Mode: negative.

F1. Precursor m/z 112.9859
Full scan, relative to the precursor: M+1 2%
68.996  999 CF3-
71.879  153
59.670  43
112.986  42 C2F3O2- (precursor)
-> Ion C2F3O2-, likely [M-H]- of C2HF3O2; structure open. RT = 56.1 min Collision energy 37.
Chance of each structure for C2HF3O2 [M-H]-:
Trifluoroacetic acid, O=C(O)C(F)(F)F 47%
other 53%

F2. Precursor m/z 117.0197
73.030  999 C3H5O2-
99.258  205
110.499  179
65.849  159
74.034  157
63.162  156
-> Composition C4H5O4-; not identified further. The spectrum may be mixed. RT = 55.9 min Collision energy 37.

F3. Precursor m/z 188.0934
72.046  999 C3H6NO-
188.094  250 C8H14NO4- (precursor)
135.067  193 C5H11O4-
179.038  183
-> Ion C8H14NO4-, likely [M-H]- of C8H15NO4; structure open. RT = 55.9 min Collision energy 37.

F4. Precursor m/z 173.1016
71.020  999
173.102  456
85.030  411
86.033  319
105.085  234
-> Ion formula probably C8H14NO3-. What was isolated is the M+1 isotope of that ion. RT = 55.9 min Collision energy 37.

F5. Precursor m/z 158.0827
72.046  999 C3H6NO-
116.072  302 C5H10NO2-
158.083  288 C7H12NO3- (precursor)
68.989  164
-> Ion C7H12NO3-, likely [M-H]- of C7H13NO3; structure open. RT = 56.2 min Collision energy 37.

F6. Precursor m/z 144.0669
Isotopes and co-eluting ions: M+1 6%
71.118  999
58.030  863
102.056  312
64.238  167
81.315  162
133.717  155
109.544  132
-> [M-H]- of C6H11NO3; best candidate, uncertain: 4-acetamidobutanoate, CC(=O)NCCCC(=O)O. Some main peaks are unassigned, so the spectrum may be mixed. RT = 56.1 min Collision energy 37.

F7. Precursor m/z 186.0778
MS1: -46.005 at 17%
74.025  999 C2H4NO2-
126.905  675
63.050  159
70.095  156
-> Ion formula probably C8H12NO4-. RT = 56.2 min Collision energy 37.

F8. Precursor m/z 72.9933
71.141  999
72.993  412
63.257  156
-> Ion formula probably C2HO3-. Another ion of the same compound would help confirm this. Some main peaks are unassigned, so the spectrum may be mixed. RT = 56.2 min Collision energy 37.

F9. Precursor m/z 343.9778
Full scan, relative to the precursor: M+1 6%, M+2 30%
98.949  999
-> Likely inorganic or metal-containing ion. RT = 56.0 min Collision energy 37.

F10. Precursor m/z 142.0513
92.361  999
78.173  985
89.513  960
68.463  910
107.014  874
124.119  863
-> Ion formula probably C6H8NO3-. Another ion of the same compound would help confirm this. Some main peaks are unassigned, so the spectrum may be mixed. RT = 56.2 min Collision energy 37.

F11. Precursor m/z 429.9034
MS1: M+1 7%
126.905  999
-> Likely inorganic or metal-containing ion. RT = 56.0 min Collision energy 37.

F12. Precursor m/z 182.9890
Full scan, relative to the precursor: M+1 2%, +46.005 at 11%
112.986  999 C2F3O2-
68.996  793 CF3-
71.503  99
-> Composition C3HF6O2-; not identified further. Likely class: Organooxygen compounds. This scan alone may not settle the call. RT = 56.3 min Collision energy 37.

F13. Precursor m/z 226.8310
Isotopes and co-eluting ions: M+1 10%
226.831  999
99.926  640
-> Likely inorganic or metal-containing ion. RT = 56.1 min Collision energy 37.

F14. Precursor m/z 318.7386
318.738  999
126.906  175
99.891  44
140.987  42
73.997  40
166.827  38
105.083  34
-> Likely inorganic or metal-containing ion. RT = 56.2 min Collision energy 37.

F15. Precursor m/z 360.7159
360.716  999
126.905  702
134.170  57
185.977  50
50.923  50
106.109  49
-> Likely inorganic or metal-containing ion. RT = 56.1 min Collision energy 37.

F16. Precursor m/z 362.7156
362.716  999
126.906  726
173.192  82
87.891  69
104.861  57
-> Likely inorganic or metal-containing ion. RT = 56.1 min Collision energy 37.

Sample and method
Species: Mus musculus
Acquired on: Thermo Q Exactive Plus Orbitrap
Study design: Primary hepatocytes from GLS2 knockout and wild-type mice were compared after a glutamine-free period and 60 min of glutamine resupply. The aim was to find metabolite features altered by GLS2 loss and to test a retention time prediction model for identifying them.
Preparation in this study: Hepatocytes extracted on dry ice with 80:20 methanol:water, dried, reconstituted in acetonitrile:methanol:water; mixed mode HILICpak VT50 2D column, Q Exactive Plus, negative ESI, full MS 65-975 m/z.
Genotype: wild type
Time: 60 min after glutamine
Material: primary hepatocytes
Treatment: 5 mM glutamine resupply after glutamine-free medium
Data set: GLS2KO vs WT mouse hepatocytes
